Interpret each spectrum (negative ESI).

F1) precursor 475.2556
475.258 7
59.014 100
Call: Ion formula probably C23H39O10-. Confidence 0.69. CE 27.5.
Peaks:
59.014 C2H3O2-
475.258 C23H39O10- (precursor)

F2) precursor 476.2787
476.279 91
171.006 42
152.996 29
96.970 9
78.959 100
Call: [M-H]- of C23H44NO7P; probably GP-NAE 18:2, CCCCCC=CCC=CCCCCCCCC(=O)NCCOP(=O)(O)OCC(O)CO or a near isomer. Class: Glycerophospholipids. Confidence 0.78. CE 27.5.
Peaks:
78.959 O3P-
96.970 H2O4P-
152.996 C3H6O5P-
171.006 C3H8O6P-
476.279 C23H43NO7P- (precursor)
Chance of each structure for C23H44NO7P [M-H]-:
78% GP-NAE 18:2, CCCCCC=CCC=CCCCCCCCC(=O)NCCOP(=O)(O)OCC(O)CO
22% something else

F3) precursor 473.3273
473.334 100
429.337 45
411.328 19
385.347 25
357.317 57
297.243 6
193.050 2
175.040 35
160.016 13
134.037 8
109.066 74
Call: Losses from the precursor: CO2 to 429.337. Tentative formulas, best first: C29H45O5-, score 0.90. If right, neutral C29H46O5, [M-H]-. Assuming C29H45O5-: fragments: 429.337 C28H45O3-, 411.328 C28H43O2-, 385.347 C27H45O-, 357.317 C25H41O-, 297.243 C18H33O3-, 175.040 C10H7O3-, 109.066 C7H9O-. CE 27.5.

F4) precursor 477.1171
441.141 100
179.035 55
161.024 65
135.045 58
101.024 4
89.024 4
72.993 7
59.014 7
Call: C20H26ClO11-; most likely C20H26O11 as [M+Cl]-. No structure assigned. Class: Fatty Acyls. Confidence 0.99. CE 27.5.
Peaks:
59.014 C2H3O2-
72.993 C2HO3-
89.024 C3H5O3-
101.024 C4H5O3-
135.045 C8H7O2-
161.024 C9H5O3-
179.035 C9H7O4-
441.141 C20H25O11- (loss of HCl)
Chance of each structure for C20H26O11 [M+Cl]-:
20% Pubescenoside a, C=C(COC(=O)C=Cc1ccc(O)c(O)c1)C(O)COC1OC(CO)C(O)C(O)C1O
18% Pubescenoside b, C=C(CO)C(COC1OC(CO)C(O)C(O)C1O)OC(=O)C=Cc1ccc(O)c(O)c1
9% O=C(C=Cc1ccc(O)c(O)c1)OCC=C(CO)COC1OC(CO)C(O)C(O)C1O
7% O=C(C=Cc1ccc(O)c(O)c1)OCC(=CCO)COC1OC(CO)C(O)C(O)C1O
5% O=C(C=Cc1ccc(O)c(O)c1)OC1C(O)C(CO)OC(OCC(=CCO)CO)C1O
41% something else

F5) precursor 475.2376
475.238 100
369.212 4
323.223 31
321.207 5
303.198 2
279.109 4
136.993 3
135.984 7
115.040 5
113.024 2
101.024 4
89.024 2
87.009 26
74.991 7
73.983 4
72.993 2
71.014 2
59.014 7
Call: Fragments with one fitting formula: 115.040 C5H7O3-, 113.024 C5H5O3-, 101.024 C4H5O3-, 89.024 C3H5O3-, 87.009 C3H3O3-, 72.993 C2HO3-, 71.014 C3H3O2-, 59.014 C2H3O2-. Tentative formulas, best first: C23H39O8S-, score 0.25. CE 27.5.

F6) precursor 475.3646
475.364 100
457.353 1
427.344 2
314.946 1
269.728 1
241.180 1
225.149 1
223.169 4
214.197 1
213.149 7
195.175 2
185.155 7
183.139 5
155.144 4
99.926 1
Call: Ion formula probably C26H51O7-. Confidence 0.80. CE 27.5.
Peaks:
155.144 C10H19O-
183.139 C11H19O2-
185.155 C11H21O2-
195.175 C13H23O-
213.149 C12H21O3-
225.149 C13H21O3-
427.344 C25H47O5- (loss of CH4O2)
457.353 C26H49O6- (loss of H2O)
475.364 C26H51O7- (precursor)

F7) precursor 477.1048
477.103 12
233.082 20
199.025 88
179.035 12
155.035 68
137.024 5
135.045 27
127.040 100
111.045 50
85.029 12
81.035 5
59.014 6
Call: Ion formula probably C22H21O12-. Confidence 0.72. CE 27.5.
Peaks:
59.014 C2H3O2-
81.035 C5H5O-
85.029 C4H5O2-
111.045 C6H7O2-
127.040 C6H7O3-
135.045 C8H7O2-
137.024 C7H5O3-
155.035 C7H7O4-
179.035 C9H7O4-
199.025 C8H7O6-
233.082 C13H13O4-
477.103 C22H21O12- (precursor)

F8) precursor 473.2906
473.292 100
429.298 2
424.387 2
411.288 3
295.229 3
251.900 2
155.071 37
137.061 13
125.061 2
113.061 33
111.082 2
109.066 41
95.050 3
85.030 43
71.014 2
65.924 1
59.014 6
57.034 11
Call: Tentatively Ambruticin, CCC1OC(C(C)=CC(C)C=CC2C(C)C2C=CC2OC(CC(=O)O)CC(O)C2O)CC=C1C (C28H42O6, [M-H]-). Class: Organooxygen compounds. Confidence 0.55. CE 27.5.
Peaks:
57.034 C3H5O-
59.014 C2H3O2-
71.014 C3H3O2-
85.030 C4H5O2-
95.050 C6H7O-
109.066 C7H9O-
111.082 C7H11O-
113.061 C6H9O2-
125.061 C7H9O2-
137.061 C8H9O2-
155.071 C8H11O3-
295.229 C18H31O3-
473.292 C28H41O6- (precursor)
Chance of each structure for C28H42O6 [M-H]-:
55% Ambruticin, CCC1OC(C(C)=CC(C)C=CC2C(C)C2C=CC2OC(CC(=O)O)CC(O)C2O)CC=C1C
45% something else

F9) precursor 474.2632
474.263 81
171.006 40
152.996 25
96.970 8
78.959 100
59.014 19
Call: Tentatively GP-NAE 18:3, CCC=CCC=CCC=CCCCCCCCC(=O)NCCOP(=O)(O)OCC(O)CO or a related isomer (C23H42NO7P, [M-H]-). Class: Glycerophospholipids. Confidence 0.57. CE 27.5.
Peaks:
59.014 C2H3O2-
78.959 O3P-
96.970 H2O4P-
152.996 C3H6O5P-
171.006 C3H8O6P-
474.263 C23H41NO7P- (precursor)
Chance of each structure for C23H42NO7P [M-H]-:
57% GP-NAE 18:3, CCC=CCC=CCC=CCCCCCCCC(=O)NCCOP(=O)(O)OCC(O)CO
6% CCC=CCC=CCC=CCCCCCCCC(=O)C(CN)OP(=O)(O)OCC(O)CO
37% something else

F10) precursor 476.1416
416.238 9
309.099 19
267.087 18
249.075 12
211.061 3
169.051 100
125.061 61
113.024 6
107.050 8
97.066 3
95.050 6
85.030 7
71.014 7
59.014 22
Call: Ion formula probably C19H26NO13-. Confidence 0.65. CE 27.5.
Peaks:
59.014 C2H3O2-
71.014 C3H3O2-
85.030 C4H5O2-
95.050 C6H7O-
107.050 C7H7O-
113.024 C5H5O3-
125.061 C7H9O2-
169.051 C8H9O4-
267.087 C13H15O6-
309.099 C15H17O7-

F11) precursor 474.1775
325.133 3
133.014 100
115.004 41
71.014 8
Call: Ion formula probably C24H28NO9-. Confidence 0.58. CE 27.5.
Peaks:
71.014 C3H3O2-
115.004 C4H3O4-
133.014 C4H5O5-

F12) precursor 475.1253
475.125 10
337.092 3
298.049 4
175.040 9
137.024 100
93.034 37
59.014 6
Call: Tentatively COc1cc(C=CC(=O)OCC2OC(Oc3ccccc3C(=O)O)C(O)C(O)C2O)ccc1O or a related isomer (C23H24O11, [M-H]-). Class: Cinnamic acids and derivatives. Confidence 0.50. CE 27.5.
Peaks:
59.014 C2H3O2-
93.034 C6H5O-
137.024 C7H5O3-
175.040 C10H7O3-
475.125 C23H23O11- (precursor)
Chance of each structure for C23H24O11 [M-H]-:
27% COc1cc(C=CC(=O)OCC2OC(Oc3ccccc3C(=O)O)C(O)C(O)C2O)ccc1O
73% something else

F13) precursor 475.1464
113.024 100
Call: Ion formula probably C20H27O13-. Confidence 0.89. CE 27.5.
Peaks:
113.024 C5H5O3-

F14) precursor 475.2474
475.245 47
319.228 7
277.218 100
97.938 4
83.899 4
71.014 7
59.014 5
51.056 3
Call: Ion formula probably C24H40ClO7-. Confidence 0.66. CE 27.5.
Peaks:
59.014 C2H3O2-
71.014 C3H3O2-
277.218 C18H29O2-
319.228 C20H31O3-
475.245 C24H40ClO7- (precursor)

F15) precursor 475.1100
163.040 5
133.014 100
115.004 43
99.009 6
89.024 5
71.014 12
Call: Ion formula probably C19H23O14-. Confidence 0.66. CE 27.5.
Peaks:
71.014 C3H3O2-
89.024 C3H5O3-
99.009 C4H3O3-
115.004 C4H3O4-
133.014 C4H5O5-
163.040 C9H7O3-

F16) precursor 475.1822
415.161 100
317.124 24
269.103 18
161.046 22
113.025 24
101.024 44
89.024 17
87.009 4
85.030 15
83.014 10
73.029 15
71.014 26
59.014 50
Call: Tentatively CC1OC(OCc2ccccc2)C(O)C(OC2OC(CO)C(O)C(O)C2O)C1O or a related isomer (C19H28O10, [M+CH3COO]-). Confidence 0.51. CE 27.5.
Peaks:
59.014 C2H3O2-
71.014 C3H3O2-
73.029 C3H5O2-
83.014 C4H3O2-
85.030 C4H5O2-
89.024 C3H5O3-
101.024 C4H5O3-
113.025 C5H5O3-
161.046 C6H9O5-
269.103 C13H17O6-
317.124 C14H21O8-
415.161 C19H27O10- (loss of C2H4O2)

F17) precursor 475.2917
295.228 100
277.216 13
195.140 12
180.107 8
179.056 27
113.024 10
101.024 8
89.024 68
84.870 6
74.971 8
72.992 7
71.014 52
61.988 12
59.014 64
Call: Ion formula probably C24H43O9-. Confidence 0.68. CE 27.5.
Peaks:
59.014 C2H3O2-
71.014 C3H3O2-
72.992 C2HO3-
89.024 C3H5O3-
101.024 C4H5O3-
113.024 C5H5O3-
179.056 C6H11O6-
195.140 C12H19O2-
295.228 C18H31O3-

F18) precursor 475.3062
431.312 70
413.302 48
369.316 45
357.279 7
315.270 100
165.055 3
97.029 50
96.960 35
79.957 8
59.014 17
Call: Fragments with one fitting formula: 97.029 C5H5O2-, 59.014 C2H3O2-. CE 27.5.

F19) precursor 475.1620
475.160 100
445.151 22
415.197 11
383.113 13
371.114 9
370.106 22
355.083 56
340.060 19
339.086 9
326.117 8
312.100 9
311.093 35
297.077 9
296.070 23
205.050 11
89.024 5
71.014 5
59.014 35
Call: Ion formula probably C24H27O10-. Confidence 0.60. CE 27.5.
Peaks:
59.014 C2H3O2-
71.014 C3H3O2-
89.024 C3H5O3-
205.050 C11H9O4-
296.070 C17H12O5-•
297.077 C17H13O5-
311.093 C18H15O5-
312.100 C18H16O5-•
326.117 C19H18O5-•
339.086 C19H15O6-
340.060 C18H12O7-•
355.083 C19H15O7-
370.106 C20H18O7-•
371.114 C20H19O7-
383.113 C21H19O7- (loss of C3H8O3)
445.151 C23H25O9- (loss of CH2O)
475.160 C24H27O10- (precursor)

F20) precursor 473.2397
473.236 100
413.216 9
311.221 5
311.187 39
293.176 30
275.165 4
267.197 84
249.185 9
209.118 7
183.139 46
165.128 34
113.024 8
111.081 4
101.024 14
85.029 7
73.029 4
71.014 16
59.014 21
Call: Losses from the precursor: C6H10O5 to 311.187, C6H12O6 to 293.176. Fragments with one fitting formula: 165.128 C11H17O-, 113.024 C5H5O3-, 101.024 C4H5O3-, 85.029 C4H5O2-, 73.029 C3H5O2-, 71.014 C3H3O2-, 59.014 C2H3O2-. CE 27.5.

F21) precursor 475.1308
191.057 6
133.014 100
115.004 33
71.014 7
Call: Ion formula probably C16H27O16-. Confidence 0.51. CE 27.5.
Peaks:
71.014 C3H3O2-
115.004 C4H3O4-
133.014 C4H5O5-
191.057 C7H11O6-

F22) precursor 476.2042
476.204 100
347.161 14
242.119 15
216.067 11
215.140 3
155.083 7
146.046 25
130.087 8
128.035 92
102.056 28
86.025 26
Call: Losses from the precursor: C5H7NO3 to 347.161. Fragments with one fitting formula: 155.083 C7H11N2O2-, 130.087 C6H12NO2-, 128.035 C5H6NO3-, 102.056 C4H8NO2-, 86.025 C3H4NO2-. Tentative formulas, best first: C23H30N3O8-, score 0.44. CE 27.5.

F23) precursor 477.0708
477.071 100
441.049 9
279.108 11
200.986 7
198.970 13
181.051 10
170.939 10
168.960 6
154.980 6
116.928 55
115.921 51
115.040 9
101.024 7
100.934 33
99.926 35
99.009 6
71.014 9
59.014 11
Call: Losses from the precursor: 2 H2O to 441.049. Fragments with one fitting formula: 115.040 C5H7O3-, 101.024 C4H5O3-, 99.009 C4H3O3-, 71.014 C3H3O2-, 59.014 C2H3O2-. CE 27.5.

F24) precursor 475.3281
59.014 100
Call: Ion formula probably C25H47O8-. Confidence 0.61. CE 27.5.
Peaks:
59.014 C2H3O2-

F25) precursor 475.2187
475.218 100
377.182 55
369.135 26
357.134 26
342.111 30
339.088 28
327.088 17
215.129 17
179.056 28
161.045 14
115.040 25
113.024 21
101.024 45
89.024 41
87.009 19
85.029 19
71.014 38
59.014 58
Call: C22H35O11-; most likely C22H36O11 as [M-H]-. No structure assigned. Confidence 0.84. CE 27.5.
Peaks:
59.014 C2H3O2-
71.014 C3H3O2-
85.029 C4H5O2-
87.009 C3H3O3-
89.024 C3H5O3-
101.024 C4H5O3-
113.024 C5H5O3-
115.040 C5H7O3-
161.045 C6H9O5-
179.056 C6H11O6-
215.129 C11H19O4-
342.111 C19H18O6-•
357.134 C20H21O6-
377.182 C17H29O9- (loss of C5H6O2)
475.218 C22H35O11- (precursor)

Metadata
Study organism: Coptis chinensis
Instrument: Q Exactive
Dataset: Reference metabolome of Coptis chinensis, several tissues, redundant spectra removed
